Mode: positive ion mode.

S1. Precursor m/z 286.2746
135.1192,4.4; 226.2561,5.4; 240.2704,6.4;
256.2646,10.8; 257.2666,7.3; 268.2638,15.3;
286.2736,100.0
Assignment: Likely formula C17H35NO2 ([M+H]+, ion C17H36NO2+). This scan alone may not settle the call. Estimated probability 0.82. Retention 6.0 min.
Structure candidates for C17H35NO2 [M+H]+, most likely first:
- 3-dehydro-15-methylhexadecasphinganine, CC(C)CCCCCCCCCCCC(=O)C(N)CO: 14%
- 2-amino-1-hydroxyheptadecan-3-one, CCCCCCCCCCCCCCC(=O)C(N)CO: 6%
- not listed: 80%
Annotated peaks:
- 256.2646: C16H34NO+
- 268.2638: C17H34NO+
- 286.2736: C17H36NO2+ (precursor)

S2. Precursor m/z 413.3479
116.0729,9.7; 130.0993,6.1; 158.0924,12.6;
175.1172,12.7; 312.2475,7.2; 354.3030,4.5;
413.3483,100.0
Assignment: The ion is C22H45N4O3+. This scan alone may not settle the call. Retention 6.6 min.

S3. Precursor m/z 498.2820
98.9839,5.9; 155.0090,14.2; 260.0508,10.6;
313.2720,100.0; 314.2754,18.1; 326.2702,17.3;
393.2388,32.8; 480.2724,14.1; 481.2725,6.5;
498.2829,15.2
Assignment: Probably LPS 16:0, C22H44NO9P, as [M+H]+. Estimated probability 0.73. Retention 6.6 min.
Annotated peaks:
- 98.9839: H4O4P+
- 313.2720: C19H37O3+
- 326.2702: C19H36NO3+
- 393.2388: C19H38O6P+
- 480.2724: C22H43NO8P+
- 498.2829: C22H45NO9P+ (precursor)

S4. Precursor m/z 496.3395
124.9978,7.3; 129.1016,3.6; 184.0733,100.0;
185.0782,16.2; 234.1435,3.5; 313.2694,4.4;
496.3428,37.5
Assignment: The ion is C24H51NO7P+. Class: Glycerophospholipids. This scan alone may not settle the call. Estimated probability 0.93. Retention 6.7 min.
Annotated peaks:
- 184.0733: C5H15NO4P+
- 496.3428: C24H51NO7P+ (precursor)

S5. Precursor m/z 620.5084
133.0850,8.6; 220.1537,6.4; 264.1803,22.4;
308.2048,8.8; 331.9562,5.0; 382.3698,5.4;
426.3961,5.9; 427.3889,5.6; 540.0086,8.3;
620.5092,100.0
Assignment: Tentative formulas, best first: C34H70NO8+ (55% of fragment height). Retention 7.0 min.

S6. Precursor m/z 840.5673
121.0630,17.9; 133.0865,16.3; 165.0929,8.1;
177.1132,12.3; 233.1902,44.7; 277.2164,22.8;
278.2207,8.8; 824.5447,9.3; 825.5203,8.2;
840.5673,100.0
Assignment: Likely formula C42H78O15 ([M+NH4]+, ion C42H82NO15+). Estimated probability 0.89. Retention 7.1 min.
Structure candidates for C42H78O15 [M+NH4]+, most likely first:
- Triton X-100.14, CC(C)(C)CC(C)(C)c1ccc(OCCOCCOCCOCCOCCOCCOCCOCCOCCOCCOCCOCCOCCOCCO)cc1: 37%
- CCCCCCCCc1ccc(OCCOCCOCCOCCOCCOCCOCCOCCOCCOCCOCCOCCOCCOCCO)cc1: 11%
- not listed: 52%
Annotated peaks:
- 133.0865: C6H13O3+
- 177.1132: C8H17O4+
- 233.1902: C16H25O+
- 277.2164: C18H29O2+
- 840.5673: C42H82NO15+ (precursor)

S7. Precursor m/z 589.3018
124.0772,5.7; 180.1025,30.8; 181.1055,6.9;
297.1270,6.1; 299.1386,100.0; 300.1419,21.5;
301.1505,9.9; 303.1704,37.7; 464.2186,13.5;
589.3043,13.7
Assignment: Tentatively C=CC1=C(C)C(Cc2[nH]c(Cc3[nH]c(C=C4NC(=O)C(C)=C4CC)c(C)c3CCC(=O)O)c(CCC(=O)O)c2C)NC1=O or a related isomer (C33H40N4O6, [M+H]+). Class: Tetrapyrroles and derivatives. Estimated probability 0.51. Retention 7.4 min.
Annotated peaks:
- 180.1025: C10H14NO2+
- 297.1270: C22H17O+
- 299.1386: C17H19N2O3+
- 301.1505: C12H21N4O5+
- 303.1704: C17H23N2O3+
- 589.3043: C33H41N4O6+ (precursor)

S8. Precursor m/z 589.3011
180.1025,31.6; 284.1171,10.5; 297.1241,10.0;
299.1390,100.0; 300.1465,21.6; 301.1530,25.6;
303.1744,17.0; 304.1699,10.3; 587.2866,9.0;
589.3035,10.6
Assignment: Tentatively C=CC1=C(C)C(Cc2[nH]c(Cc3[nH]c(C=C4NC(=O)C(C)=C4CC)c(C)c3CCC(=O)O)c(CCC(=O)O)c2C)NC1=O or a related isomer (C33H40N4O6, [M+H]+). Class: Tetrapyrroles and derivatives. Estimated probability 0.51. Retention 7.4 min.
Annotated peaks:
- 180.1025: C10H14NO2+
- 284.1171: C19H14N3+
- 297.1241: C17H17N2O3+
- 299.1390: C17H19N2O3+
- 300.1465: C17H20N2O3+•
- 301.1530: C17H21N2O3+
- 303.1744: C22H23O+
- 304.1699: C21H22NO+
- 589.3035: C33H41N4O6+ (precursor)

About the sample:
Species: Homo sapiens
MS platform: maXis
Study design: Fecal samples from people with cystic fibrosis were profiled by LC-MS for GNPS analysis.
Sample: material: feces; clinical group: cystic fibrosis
Project: CF Fecal study
